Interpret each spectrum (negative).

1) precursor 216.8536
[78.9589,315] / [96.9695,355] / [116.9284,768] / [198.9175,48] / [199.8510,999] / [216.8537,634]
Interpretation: Likely inorganic or metal-containing ion. Estimated probability 0.80. Retention 643 s. CE 40.

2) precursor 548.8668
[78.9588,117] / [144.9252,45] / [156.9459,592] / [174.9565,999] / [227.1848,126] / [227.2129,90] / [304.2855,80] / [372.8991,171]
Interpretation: Likely inorganic or metal-containing ion. Estimated probability 0.80. Retention 646 s. CE 40.

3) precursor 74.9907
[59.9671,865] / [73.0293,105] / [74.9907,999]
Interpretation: Ion C2H3OS-, likely [M-H]- of C2H4OS; structure open. Estimated probability 0.88. The spectrum may be mixed. Retention 644 s. CE 40.
Candidates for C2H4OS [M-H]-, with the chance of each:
- Thioacetic acid, CC(=O)S, p=43%
- other, p=57%

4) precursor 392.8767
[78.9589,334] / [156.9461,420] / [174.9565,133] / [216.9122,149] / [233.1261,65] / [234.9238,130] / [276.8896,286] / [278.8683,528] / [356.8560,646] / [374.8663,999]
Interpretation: Likely inorganic or metal-containing ion. Estimated probability 0.80. Retention 645 s. CE 40.

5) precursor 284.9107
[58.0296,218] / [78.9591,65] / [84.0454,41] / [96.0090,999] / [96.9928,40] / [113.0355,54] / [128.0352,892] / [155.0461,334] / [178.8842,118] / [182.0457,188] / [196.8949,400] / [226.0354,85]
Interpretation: No confident match or formula. The spectrum may be mixed. Retention 643 s. CE 40.

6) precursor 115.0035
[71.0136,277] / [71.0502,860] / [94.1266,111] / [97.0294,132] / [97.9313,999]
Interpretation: Composition C4H3O4-; not identified further. The spectrum may be mixed. Retention 643 s. CE 40.

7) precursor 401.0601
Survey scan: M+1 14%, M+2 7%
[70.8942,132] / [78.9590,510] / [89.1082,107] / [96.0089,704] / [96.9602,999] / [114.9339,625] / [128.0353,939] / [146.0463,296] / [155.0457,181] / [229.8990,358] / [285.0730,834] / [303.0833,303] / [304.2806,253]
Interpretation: Losses from the precursor: H3PO4 to 303.0833. Ranked ion formulas (unconfirmed): C12H22N2O7PS2-, score 0.30. Retention 643 s. CE 40.

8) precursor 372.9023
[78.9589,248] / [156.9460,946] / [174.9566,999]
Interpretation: Likely inorganic or metal-containing ion. Estimated probability 0.80. Retention 645 s. CE 40.

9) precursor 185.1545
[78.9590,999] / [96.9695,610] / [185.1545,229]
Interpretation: Ion C11H21O2-, likely [M-H]- of C11H22O2; structure open. Much of the strong signal is not assigned to this ion. The spectrum may be mixed. Retention 645 s. CE 40.

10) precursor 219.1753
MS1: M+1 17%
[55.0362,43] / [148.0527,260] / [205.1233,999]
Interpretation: Tentative composition C15H23O-. Much of the strong signal is not assigned to this ion. Retention 646 s. CE 40.

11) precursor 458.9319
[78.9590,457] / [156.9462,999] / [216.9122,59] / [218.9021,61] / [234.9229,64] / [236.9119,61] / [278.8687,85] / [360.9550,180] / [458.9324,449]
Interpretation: Likely inorganic or metal-containing ion. Estimated probability 0.65. Retention 644 s. CE 40.

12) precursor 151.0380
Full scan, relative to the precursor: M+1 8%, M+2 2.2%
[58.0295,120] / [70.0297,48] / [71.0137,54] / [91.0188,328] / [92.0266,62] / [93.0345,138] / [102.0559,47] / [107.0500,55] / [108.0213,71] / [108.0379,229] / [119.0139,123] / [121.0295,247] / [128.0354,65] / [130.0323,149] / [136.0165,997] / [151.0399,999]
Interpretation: Likely multiply charged ion. This ion alone may not settle the call. Estimated probability 0.90. Retention 642 s. CE 40.

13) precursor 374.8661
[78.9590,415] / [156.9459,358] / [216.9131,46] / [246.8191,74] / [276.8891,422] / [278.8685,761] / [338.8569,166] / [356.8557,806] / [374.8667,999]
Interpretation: Likely inorganic or metal-containing ion. Estimated probability 0.80. Retention 645 s. CE 40.

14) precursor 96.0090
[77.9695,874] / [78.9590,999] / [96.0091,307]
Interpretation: Ion C4H2NO2-, likely [M-H]- of C4H3NO2; structure open. Much of the strong signal is not assigned to this ion. The spectrum may be mixed. Retention 644 s. CE 40.

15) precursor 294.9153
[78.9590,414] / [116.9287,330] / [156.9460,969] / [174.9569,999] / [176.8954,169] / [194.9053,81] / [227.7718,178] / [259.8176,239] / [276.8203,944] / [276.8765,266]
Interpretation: Likely inorganic or metal-containing ion. Estimated probability 0.80. The spectrum may be mixed. Retention 644 s. CE 40.

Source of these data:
MS platform: Thermo Q Exactive HF-X Orbitrap
Sample: method: data-dependent MS/MS, negative mode; run type: pooled QC; chromatography: HILIC; SeQuant ZIC- pHILIC (150 x 2.1mm,5um); material: Brain
Dataset: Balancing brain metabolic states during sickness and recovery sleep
